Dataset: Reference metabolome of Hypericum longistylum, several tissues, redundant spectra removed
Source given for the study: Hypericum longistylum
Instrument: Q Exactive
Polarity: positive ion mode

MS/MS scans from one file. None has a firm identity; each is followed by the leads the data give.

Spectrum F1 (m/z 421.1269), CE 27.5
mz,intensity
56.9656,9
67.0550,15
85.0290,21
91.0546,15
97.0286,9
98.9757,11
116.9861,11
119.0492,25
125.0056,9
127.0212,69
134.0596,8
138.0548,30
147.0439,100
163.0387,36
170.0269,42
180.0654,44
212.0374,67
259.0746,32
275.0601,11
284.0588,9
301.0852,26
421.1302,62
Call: Tentative formulas, best first: C16H25N2O9S+ 0.69. Top candidate: [M+H]+ of C16H24N2O9S. Under C16H25N2O9S+: assigned ions: 301.0852 C12H17N2O5S+, 284.0588 C12H14NO5S+, 259.0746 C10H15N2O4S+, 212.0374 C9H10NO3S+, 180.0654 C9H10NO3+, 170.0269 C7H8NO2S+, 163.0387 C9H7O3+, 147.0439 C9H7O2+, 138.0548 C7H8NO2+, 134.0596 C8H8NO+, 127.0212 C6H7OS+, 125.0056 C6H5OS+, 119.0492 C8H7O+, 98.9757 H3O4S+, 97.0286 C5H5O2+, 91.0546 C7H7+, 85.0290 C4H5O2+, 67.0550 C5H7+. Mass differences fit C6H10O5 to 259.0746.

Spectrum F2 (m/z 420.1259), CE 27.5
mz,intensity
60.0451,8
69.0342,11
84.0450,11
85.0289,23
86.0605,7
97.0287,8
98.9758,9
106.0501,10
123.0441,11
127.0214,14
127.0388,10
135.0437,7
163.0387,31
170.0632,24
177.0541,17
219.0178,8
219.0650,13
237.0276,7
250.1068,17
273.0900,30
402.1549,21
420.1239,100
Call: Tentative formulas, best first: C16H26N3O6S2+ 0.08. Small ions: 123.0441 C7H7O2+, 106.0501 C3H8NO3+, 97.0287 C5H5O2+, 86.0605 C4H8NO+, 85.0289 C4H5O2+, 84.0450 C4H6NO+, 69.0342 C4H5O+, 60.0451 C2H6NO+. Commonly read as 84.0450 (glutamate or glutamine fragment), though other structures fit.

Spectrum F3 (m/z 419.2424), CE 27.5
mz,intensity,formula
57.0707,8,C4H9+
69.0706,24,C5H9+
81.0705,5,C6H9+
109.0650,9,C7H9O+
153.0544,10,C8H9O3+
165.0544,5,C9H9O3+
179.0701,6,C10H11O3+
191.0700,6,C11H11O3+
203.0700,13,C12H11O3+
219.1009,8,C13H15O3+
243.1015,9,C15H15O3+
257.1169,20,C16H17O3+
261.1119,100,C15H17O4+
275.1273,14,C16H19O4+
279.1223,19,C15H19O5+
297.1483,8,
315.1587,36,C19H23O4+
317.1746,5,C19H25O4+
333.1693,62,C19H25O5+
345.1689,9,C20H25O5+
351.1798,27,C19H27O6+
363.1804,5,C20H27O6+
Call: C24H35O6+; most likely C24H34O6 as [M+H]+. No structure assigned.

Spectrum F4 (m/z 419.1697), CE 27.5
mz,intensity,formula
91.0548,12,C7H7+
107.0495,21,C7H7O+
123.0443,22,C7H7O2+
129.0697,13,C10H9+
131.0855,13,C10H11+
139.0388,65,C7H7O3+
159.0804,24,C11H11O+
163.0390,53,C9H7O3+
167.0702,89,C9H11O3+
181.0496,16,C9H9O4+
183.0652,26,C9H11O4+
187.0754,21,C12H11O2+
205.0860,14,C12H13O3+
209.0804,15,C11H13O4+
217.0861,19,C13H13O3+
219.1020,14,C13H15O3+
249.1121,100,C14H17O4+
287.0548,31,C15H11O6+
315.0857,30,C17H15O6+
330.1094,40,C18H18O6+•
369.1326,25,C21H21O6+
401.1596,54,C22H25O7+
Call: Likely syringaresinol, COc1cc(C2OCC3C(c4cc(OC)c(O)c(OC)c4)OCC23)cc(OC)c1O or a close isomer (C22H26O8, [M+H]+).
Candidates, with the chance of each: syringaresinol, COc1cc(C2OCC3C(c4cc(OC)c(O)c(OC)c4)OCC23)cc(OC)c1O as [M+H]+, p=0.47; COc1cc2c(c(OC)c1O)OCC1Cc3cc(OC)c(O)c(OC)c3C2C1CO as [M+H]+, p=0.04; COc1cc(C2OC(c3cc(OC)c(O)c(OC)c3)C(CO)C2CO)cc(OC)c1O as [M+H-H2O]+, p=0.04; something else, p=0.45

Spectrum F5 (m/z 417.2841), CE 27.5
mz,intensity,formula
55.0550,33,C4H7+
57.0343,24,C3H5O+
57.0707,21,C4H9+
67.0549,45,C5H7+
69.0706,52,C5H9+
79.0548,20,C6H7+
81.0704,55,C6H9+
83.0861,39,C6H11+
93.0703,30,C7H9+
95.0859,48,C7H11+
97.1016,22,C7H13+
107.0858,22,C8H11+
109.1014,28,C8H13+
121.1013,28,C9H13+
135.1167,25,C10H15+
149.1325,16,C11H17+
223.2053,18,C15H27O+
287.2213,100,C16H31O4+
325.2368,37,C19H33O4+
343.2476,48,C19H35O5+
399.2737,21,C22H39O6+
417.2842,50,C22H41O7+ (precursor)
Call: Best ion formula, uncertain: C22H41O7+.

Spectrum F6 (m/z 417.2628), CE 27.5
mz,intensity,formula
69.0706,12,C5H9+
70.0040,4,
93.0703,5,C7H9+
95.0857,3,
105.0701,3,
107.0857,7,C8H11+
123.1169,4,C9H15+
135.0801,2,
135.1167,11,C10H15+
149.0594,3,
153.0543,3,
163.0752,7,C10H11O2+
165.0546,14,C9H9O3+
191.0700,49,C11H11O3+
197.0798,4,
209.0805,100,C11H13O4+
210.0838,4,
221.1167,3,
265.1444,5,C15H21O4+
287.1638,14,C18H23O3+
293.1381,3,
331.1897,32,C20H27O4+
Call: C25H37O5+; most likely C25H36O5 as [M+H]+. No structure assigned.

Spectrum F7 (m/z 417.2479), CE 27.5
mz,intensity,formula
61.0292,7,C2H5O2+
67.0549,9,C5H7+
69.0342,8,C4H5O+
69.0705,12,C5H9+
79.0548,11,C6H7+
81.0704,10,C6H9+
85.0289,15,C4H5O2+
93.0703,12,C7H9+
97.0288,8,C5H5O2+
107.0857,9,C8H11+
117.0701,8,C9H9+
123.0443,8,C7H7O2+
135.1167,15,C10H15+
145.0645,8,C10H9O+
167.0702,100,C9H11O3+
173.0596,18,C11H9O2+
181.0493,33,C9H9O4+
181.1222,8,C11H17O2+
233.0803,8,
237.1845,22,C15H25O2+
255.1588,13,C14H23O4+
387.1432,14,
Call: C21H37O8+; most likely C21H36O8 as [M+H]+. No structure assigned.

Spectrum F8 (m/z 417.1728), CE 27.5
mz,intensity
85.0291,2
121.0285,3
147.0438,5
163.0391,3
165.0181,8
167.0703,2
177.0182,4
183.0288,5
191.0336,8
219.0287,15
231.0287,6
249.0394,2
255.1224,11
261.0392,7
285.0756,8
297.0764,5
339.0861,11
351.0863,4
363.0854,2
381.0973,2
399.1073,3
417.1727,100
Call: Reads as metal adduct ion.

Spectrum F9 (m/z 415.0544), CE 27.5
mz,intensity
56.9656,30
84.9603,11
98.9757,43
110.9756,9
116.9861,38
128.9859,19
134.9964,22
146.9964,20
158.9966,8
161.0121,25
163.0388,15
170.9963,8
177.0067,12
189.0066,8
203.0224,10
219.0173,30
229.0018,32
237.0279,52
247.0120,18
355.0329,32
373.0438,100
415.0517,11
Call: Reads as calcium adduct ion (CaC15H19O11+).

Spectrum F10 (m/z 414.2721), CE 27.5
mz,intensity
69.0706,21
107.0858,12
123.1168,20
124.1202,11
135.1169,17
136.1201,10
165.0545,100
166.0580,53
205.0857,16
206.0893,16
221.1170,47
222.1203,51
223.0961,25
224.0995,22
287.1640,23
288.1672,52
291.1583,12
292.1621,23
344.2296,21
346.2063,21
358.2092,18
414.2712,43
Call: Mass differences fit C4H8 to 358.2092. Small ions: 135.1169 C10H15+, 123.1168 C9H15+, 107.0858 C8H11+, 69.0706 C5H9+.

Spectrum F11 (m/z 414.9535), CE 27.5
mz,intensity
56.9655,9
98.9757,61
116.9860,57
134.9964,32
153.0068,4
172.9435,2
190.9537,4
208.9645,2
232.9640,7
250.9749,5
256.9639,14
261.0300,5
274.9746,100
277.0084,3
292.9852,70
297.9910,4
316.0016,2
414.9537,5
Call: Reads as inorganic or metal-containing ion.

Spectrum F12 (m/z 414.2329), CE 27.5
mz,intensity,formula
55.0187,7,C3H3O+
57.0343,16,C3H5O+
61.0292,15,C2H5O2+
69.0342,30,C4H5O+
73.0291,60,C3H5O2+
81.0341,6,C5H5O+
85.0290,100,C4H5O2+
87.0445,4,C4H7O2+
91.0394,5,C3H7O3+
97.0288,47,C5H5O2+
99.0442,6,C5H7O2+
109.0287,11,C6H5O2+
115.0392,24,C5H7O3+
127.0390,32,C6H7O3+
133.0496,29,C5H9O4+
145.0494,56,C6H9O4+
163.0601,25,C6H11O5+
223.0605,6,C11H11O5+
241.0695,7,
259.0807,7,
265.1646,5,C12H25O6+
371.0760,13,
Call: Tentatively hexyl 6-O-pentopyranosylhexopyranoside, CCCCCCOC1OC(COC2OCC(O)C(O)C2O)C(O)C(O)C1O or a related isomer (C17H32O10, [M+NH4]+). Class: Fatty Acyls.
Candidates for C17H32O10 [M+NH4]+, with the chance of each: hexyl 6-O-pentopyranosylhexopyranoside, CCCCCCOC1OC(COC2OCC(O)C(O)C2O)C(O)C(O)C1O, p=0.61; 1-Hexanol arabinosylglucoside, CCCCCCOC1OC(COC2OC(CO)C(O)C2O)C(O)C(O)C1O, p=0.03; something else, p=0.36

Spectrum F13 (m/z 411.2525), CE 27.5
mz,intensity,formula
69.0706,5,C5H9+
81.0704,7,C6H9+
107.0856,5,C8H11+
109.1014,9,C8H13+
123.1169,18,C9H15+
135.0439,7,C8H7O2+
135.1167,5,C10H15+
151.0387,5,C8H7O3+
163.0387,26,C9H7O3+
177.0544,17,C10H9O3+
181.0493,21,C9H9O4+
205.0854,9,C12H13O3+
219.1012,69,C13H15O3+
223.0959,6,C12H15O4+
229.0856,23,C14H13O3+
267.1375,9,C18H19O2+
285.1480,55,C18H21O3+
325.1798,6,C21H25O3+
341.2106,100,C22H29O3+
342.2140,5,
343.1897,21,C21H27O4+
411.2525,31,C26H35O4+ (precursor)
Call: Best ion formula, uncertain: C26H35O4+.

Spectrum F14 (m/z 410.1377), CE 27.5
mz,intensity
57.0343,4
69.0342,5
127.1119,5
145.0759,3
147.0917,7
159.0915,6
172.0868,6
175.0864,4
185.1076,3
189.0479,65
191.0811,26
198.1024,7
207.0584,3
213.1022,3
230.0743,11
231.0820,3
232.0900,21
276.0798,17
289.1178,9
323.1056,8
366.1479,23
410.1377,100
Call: Tentative formulas, best first: C18H24N3O6S+ 0.62. Top candidate: [M+H]+ of C18H23N3O6S. Under C18H24N3O6S+: fragment formulas: 366.1479 C17H24N3O4S+, 323.1056 C15H19N2O4S+, 289.1178 C15H17N2O4+, 276.0798 C13H14N3O2S+, 232.0900 C12H14N3S+, 230.0743 C12H12N3S+, 213.1022 C13H13N2O+, 207.0584 C10H11N2OS+, 198.1024 C12H12N3+, 191.0811 C10H11N2O2+, 189.0479 C10H9N2S+, 185.1076 C12H13N2+, 175.0864 C10H11N2O+, 172.0868 C10H10N3+, 159.0915 C10H11N2+, 147.0917 C9H11N2+, 145.0759 C9H9N2+, 127.1119 C8H15O+, 69.0342 C4H5O+, 57.0343 C3H5O+. Mass differences fit CO2 to 366.1479, C6H12O6 to 230.0743.

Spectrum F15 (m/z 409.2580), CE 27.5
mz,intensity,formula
55.0550,13,C4H7+
57.0343,8,C3H5O+
67.0550,100,C5H7+
69.0706,9,C5H9+
79.0549,27,C6H7+
81.0704,25,C6H9+
83.0498,6,C5H7O+
83.0861,7,C6H11+
91.0547,15,C7H7+
93.0703,30,C7H9+
95.0860,9,C7H11+
97.0652,7,C6H9O+
97.1016,6,C7H13+
107.0858,20,C8H11+
109.1014,62,C8H13+
119.0857,8,C9H11+
121.1015,7,C9H13+
135.1168,32,C10H15+
145.1012,7,C11H13+
163.1119,6,C11H15O+
173.1172,26,C9H17O3+
409.2589,77,C21H38NaO6+ (precursor)
Call: C21H38NaO6+; most likely C21H38O6 as [M+Na]+. No structure assigned.

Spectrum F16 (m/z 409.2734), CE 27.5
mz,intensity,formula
55.0551,4,C4H7+
57.0707,11,C4H9+
67.0550,4,C5H7+
69.0706,5,C5H9+
72.0815,4,
81.0705,7,C6H9+
93.0703,4,C7H9+
95.0859,5,C7H11+
107.0858,6,C8H11+
109.1015,7,C8H13+
119.0855,5,C9H11+
121.1013,5,C9H13+
133.1012,3,C10H13+
157.1012,4,C12H13+
171.1167,6,C13H15+
213.1633,4,C16H21+
283.2050,6,C20H27O+
349.2159,4,C24H29O2+
353.2107,4,C23H29O3+
367.2266,7,C24H31O3+
391.2630,12,C27H35O2+
409.2733,100,C27H37O3+ (precursor)
Call: Best ion formula, uncertain: C27H37O3+.

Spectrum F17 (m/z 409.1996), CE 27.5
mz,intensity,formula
53.0394,3,
95.0496,9,C6H7O+
105.0338,100,C7H5O+
106.0371,2,
123.1169,5,C9H15+
165.0546,5,C9H9O3+
287.1640,3,
391.1899,11,C25H27O4+
409.2003,5,C25H29O5+ (precursor)
Call: Best ion formula, uncertain: C25H29O5+.
Candidates for C25H28O5 [M+H]+, with the chance of each: CC12CCC3c4ccc(OC(=O)c5ccccc5)cc4CCC3C1C(O)C(O)C2O, p=0.20; CC12CCC3c4c(cc(O)cc4OC(=O)c4ccccc4)CCC3C1CC(O)C2O, p=0.09; something else, p=0.71

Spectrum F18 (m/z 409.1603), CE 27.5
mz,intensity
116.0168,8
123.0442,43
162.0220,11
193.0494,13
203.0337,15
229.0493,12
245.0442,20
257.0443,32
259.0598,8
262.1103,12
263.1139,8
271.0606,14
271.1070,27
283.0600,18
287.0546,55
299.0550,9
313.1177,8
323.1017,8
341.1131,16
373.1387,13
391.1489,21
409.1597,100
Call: Reads as metal adduct ion.

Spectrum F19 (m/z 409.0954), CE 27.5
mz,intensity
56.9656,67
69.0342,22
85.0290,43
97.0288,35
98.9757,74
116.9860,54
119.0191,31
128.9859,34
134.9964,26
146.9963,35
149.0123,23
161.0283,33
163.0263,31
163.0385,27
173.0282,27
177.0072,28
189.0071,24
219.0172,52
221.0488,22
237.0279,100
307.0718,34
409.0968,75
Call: Small ions: 97.0288 C5H5O2+, 85.0290 C4H5O2+, 69.0342 C4H5O+.

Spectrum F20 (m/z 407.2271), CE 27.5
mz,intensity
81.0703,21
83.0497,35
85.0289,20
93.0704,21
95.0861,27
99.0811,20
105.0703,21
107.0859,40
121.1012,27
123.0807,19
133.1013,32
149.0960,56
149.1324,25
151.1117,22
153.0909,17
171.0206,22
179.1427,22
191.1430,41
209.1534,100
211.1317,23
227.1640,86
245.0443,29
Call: Mass differences fit C6H12O6 to 227.1640. Small ions: 151.1117 C10H15O+, 149.1324 C11H17+, 149.0960 C10H13O+, 133.1013 C10H13+, 123.0807 C8H11O+, 121.1012 C9H13+, 107.0859 C8H11+, 105.0703 C8H9+, 99.0811 C6H11O+, 95.0861 C7H11+, 93.0704 C7H9+, 85.0289 C4H5O2+, 83.0497 C5H7O+, 81.0703 C6H9+.

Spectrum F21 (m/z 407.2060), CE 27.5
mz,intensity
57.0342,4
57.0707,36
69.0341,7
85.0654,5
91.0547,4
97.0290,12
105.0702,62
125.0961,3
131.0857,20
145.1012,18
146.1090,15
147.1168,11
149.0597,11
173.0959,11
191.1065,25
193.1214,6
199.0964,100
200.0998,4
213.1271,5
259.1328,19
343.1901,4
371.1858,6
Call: Small ions: 147.1168 C11H15+, 145.1012 C11H13+, 131.0857 C10H11+, 105.0702 C8H9+, 97.0290 C5H5O2+, 85.0654 C5H9O+, 69.0341 C4H5O+.

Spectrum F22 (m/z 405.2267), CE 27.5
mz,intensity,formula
69.0706,22,C5H9+
81.0705,4,C6H9+
109.0650,9,C7H9O+
153.0544,10,C8H9O3+
179.0697,5,C10H11O3+
191.0702,5,C11H11O3+
192.0778,5,
193.0859,5,C11H13O3+
203.0700,12,C12H11O3+
205.0858,10,C12H13O3+
219.1012,7,C13H15O3+
243.1015,28,C15H15O3+
261.1119,100,C15H17O4+
262.1150,4,
279.1225,21,C15H19O5+
283.1325,10,
301.1430,37,C18H21O4+
317.1737,5,
319.1537,71,C18H23O5+
331.1535,9,C19H23O5+
337.1641,26,C18H25O6+
349.1633,5,
Call: C23H33O6+; most likely C23H32O6 as [M+H]+. No structure assigned.
